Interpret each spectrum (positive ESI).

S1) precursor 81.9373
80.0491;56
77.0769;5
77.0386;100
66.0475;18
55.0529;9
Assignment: Not annotated.

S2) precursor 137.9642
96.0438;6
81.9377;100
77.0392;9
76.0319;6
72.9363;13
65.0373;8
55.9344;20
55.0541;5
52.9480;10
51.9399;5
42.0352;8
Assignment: Reads as inorganic or metal-containing ion. Confidence 0.80.

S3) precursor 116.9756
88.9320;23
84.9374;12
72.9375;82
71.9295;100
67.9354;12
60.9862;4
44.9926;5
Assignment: Reads as inorganic or metal-containing ion. Confidence 0.80.

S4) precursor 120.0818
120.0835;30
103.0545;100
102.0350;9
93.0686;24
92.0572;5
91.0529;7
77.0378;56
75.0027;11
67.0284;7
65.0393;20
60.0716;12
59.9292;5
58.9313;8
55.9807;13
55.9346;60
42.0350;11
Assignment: Precursor loses NH3 to 103.0545, C6H6 to 42.0350. Small ions: 103.0545 C8H7+.

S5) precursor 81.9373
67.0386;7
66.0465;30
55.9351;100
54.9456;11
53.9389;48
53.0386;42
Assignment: Reads as inorganic or metal-containing ion. Confidence 0.80.

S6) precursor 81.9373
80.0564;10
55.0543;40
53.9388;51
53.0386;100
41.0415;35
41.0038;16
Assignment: No confident match or formula.

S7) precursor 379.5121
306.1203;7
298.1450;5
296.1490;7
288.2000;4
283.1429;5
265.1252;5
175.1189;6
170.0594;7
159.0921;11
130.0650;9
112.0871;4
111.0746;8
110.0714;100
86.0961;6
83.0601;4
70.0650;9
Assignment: Small ions: 159.0921 C10H11N2+, 130.0650 C9H8N+, 110.0714 C5H8N3+, 86.0961 C5H12N+, 70.0650 C4H8N+.

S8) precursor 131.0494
103.0543;100 C8H7+ loss of CO
77.0387;70 C6H5+ loss of C3H2O
74.9335;5
67.9344;7
57.9416;12
57.9353;13
56.9429;5
Assignment: Tentative composition C9H7O+. This spectrum alone may not be enough to confirm it. Confidence 0.84.

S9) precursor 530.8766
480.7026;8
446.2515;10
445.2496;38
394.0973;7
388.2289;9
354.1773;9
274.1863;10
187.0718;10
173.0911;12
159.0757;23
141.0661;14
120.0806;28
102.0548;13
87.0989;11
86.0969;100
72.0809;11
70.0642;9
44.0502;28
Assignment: Small ions: 159.0757 C6H11N2O3+, 141.0661 C6H9N2O2+, 120.0806 C8H10N+, 102.0548 C4H8NO2+, 86.0969 C5H12N+, 72.0809 C4H10N+.

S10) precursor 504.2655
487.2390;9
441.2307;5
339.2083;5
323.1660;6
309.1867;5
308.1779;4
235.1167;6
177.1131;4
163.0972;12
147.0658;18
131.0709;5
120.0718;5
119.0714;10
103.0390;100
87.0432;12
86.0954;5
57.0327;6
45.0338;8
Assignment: Small ions: 103.0390 C4H7O3+, 45.0338 C2H5O+.

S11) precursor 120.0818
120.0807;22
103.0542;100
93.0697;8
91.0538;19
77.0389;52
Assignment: Precursor loses NH3 to 103.0542. Small ions: 103.0542 C8H7+, 93.0697 C7H9+, 91.0538 C7H7+, 77.0389 C6H5+.

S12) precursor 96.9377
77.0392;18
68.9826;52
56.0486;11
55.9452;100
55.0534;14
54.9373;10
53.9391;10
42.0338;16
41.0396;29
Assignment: Reads as inorganic or metal-containing ion. Confidence 0.80.

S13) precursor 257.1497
186.0467;7
182.0939;5
166.1212;8
147.0759;20 C5H11N2O3+
142.9137;6
140.9640;9
130.0493;100 C5H8NO3+
129.0646;15
119.8737;16
111.0802;20 C7H11O+
104.1024;5
101.0726;5
85.1028;6
84.0442;28 C4H6NO+
83.0844;24
83.0601;29 C4H7N2+
69.0696;12 C5H9+
55.0544;25 C4H7+
Assignment: Ion C12H21N2O4+, likely [M+H]+ of C12H20N2O4; structure open. Confidence 0.71.
Ranked candidates for C12H20N2O4 [M+H]+: N(2)-[(2E)-3-methylhex-2-enoyl]-glutamine, CCCC(C)=CC(=O)NC(CCC(N)=O)C(=O)O, p=0.17; 5-amino-2-(hept-2-enoylamino)-5-oxopentanoic acid, CCCCC=CC(=O)NC(CCC(N)=O)C(=O)O (in silico), p=0.06; not listed, p=0.77

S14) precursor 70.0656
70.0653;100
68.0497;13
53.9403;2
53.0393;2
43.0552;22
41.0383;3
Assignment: Composition C4H8N+; not identified further.

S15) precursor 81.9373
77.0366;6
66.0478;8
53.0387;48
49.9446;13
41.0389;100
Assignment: No annotation.

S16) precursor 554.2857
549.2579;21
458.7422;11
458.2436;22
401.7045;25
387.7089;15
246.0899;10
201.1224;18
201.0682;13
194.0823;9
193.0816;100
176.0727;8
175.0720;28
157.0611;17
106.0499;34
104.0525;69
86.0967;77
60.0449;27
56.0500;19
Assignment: Small ions: 157.0611 C6H9N2O3+, 106.0499 C3H8NO3+, 86.0967 C5H12N+, 60.0449 C2H6NO+, 56.0500 C3H6N+.

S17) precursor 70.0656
70.0646;100 precursor
68.0491;6
53.0389;16 C4H5+ loss of NH3
43.0548;25 C3H7+ loss of HCN
42.0331;4 C2H4N+ loss of C2H4
41.0380;5 C3H5+ loss of CH3N
Assignment: Ion C4H8N+, likely [M+H]+ of C4H7N; structure open. Confidence 0.87.

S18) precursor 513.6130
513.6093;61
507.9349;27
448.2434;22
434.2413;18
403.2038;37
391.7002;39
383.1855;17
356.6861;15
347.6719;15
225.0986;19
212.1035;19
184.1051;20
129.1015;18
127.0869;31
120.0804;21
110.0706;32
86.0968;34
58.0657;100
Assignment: Small ions: 127.0869 C6H11N2O+, 120.0804 C8H10N+, 110.0706 C5H8N3+, 86.0968 C5H12N+, 58.0657 C3H8N+.

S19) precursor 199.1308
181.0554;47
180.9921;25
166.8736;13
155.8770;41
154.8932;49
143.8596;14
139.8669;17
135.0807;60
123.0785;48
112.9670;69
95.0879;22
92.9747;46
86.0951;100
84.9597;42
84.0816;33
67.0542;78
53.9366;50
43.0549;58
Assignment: Not annotated.

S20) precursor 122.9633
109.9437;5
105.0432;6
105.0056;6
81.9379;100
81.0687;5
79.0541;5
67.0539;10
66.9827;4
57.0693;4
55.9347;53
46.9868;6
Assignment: Reads as inorganic or metal-containing ion. Confidence 0.80.

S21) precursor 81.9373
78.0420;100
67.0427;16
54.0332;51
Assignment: Reads as inorganic or metal-containing ion. This scan alone may not settle the call. Confidence 0.78.

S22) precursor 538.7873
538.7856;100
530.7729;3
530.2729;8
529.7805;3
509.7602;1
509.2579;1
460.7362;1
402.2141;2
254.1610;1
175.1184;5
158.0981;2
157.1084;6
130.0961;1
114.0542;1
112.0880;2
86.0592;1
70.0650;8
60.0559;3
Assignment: Small ions: 157.1084 C6H13N4O+, 114.0542 C5H8NO2+, 70.0650 C4H8N+.

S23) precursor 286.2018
286.2037;7 precursor
164.8733;13
97.1009;10 C7H13+
85.0285;100 C4H5O2+
60.0816;12 C3H10N+
Assignment: Tentative composition C15H28NO4+. This spectrum alone may not be enough to confirm it. Confidence 0.62.

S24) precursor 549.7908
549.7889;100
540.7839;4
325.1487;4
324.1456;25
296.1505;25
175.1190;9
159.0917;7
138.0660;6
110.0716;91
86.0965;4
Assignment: Small ions: 159.0917 C10H11N2+, 138.0660 C6H8N3O+.

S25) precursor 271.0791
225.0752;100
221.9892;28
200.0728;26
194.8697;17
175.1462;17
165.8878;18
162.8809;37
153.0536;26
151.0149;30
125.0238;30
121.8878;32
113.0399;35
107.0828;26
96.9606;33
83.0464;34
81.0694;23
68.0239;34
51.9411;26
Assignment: Small ions: 81.0694 C6H9+, 68.0239 C2H2N3+.

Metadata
Sample origin: Homo sapiens
MS platform: 6545 Q-TOF LC/MS
Sample: dose: 15 uL injection
Dataset: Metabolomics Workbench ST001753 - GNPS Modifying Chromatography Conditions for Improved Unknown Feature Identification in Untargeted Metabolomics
